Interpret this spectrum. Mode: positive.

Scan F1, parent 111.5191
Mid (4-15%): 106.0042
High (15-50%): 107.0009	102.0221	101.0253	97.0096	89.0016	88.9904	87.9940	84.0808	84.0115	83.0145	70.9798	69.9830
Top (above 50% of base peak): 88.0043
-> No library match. No formula scored well. RT = 53 s

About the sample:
Acquired on: Q Exactive HF
Preparation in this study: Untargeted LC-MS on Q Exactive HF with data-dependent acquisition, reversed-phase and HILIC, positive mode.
Study design: Study of how the MYC co-factor Host Cell Factor-1 contributes to MYC-driven gene expression in a B cell lymphoma model using loss and gain of function.
Run details: method: reversed-phase LC, positive mode, DDA; run type: pooled QC
Data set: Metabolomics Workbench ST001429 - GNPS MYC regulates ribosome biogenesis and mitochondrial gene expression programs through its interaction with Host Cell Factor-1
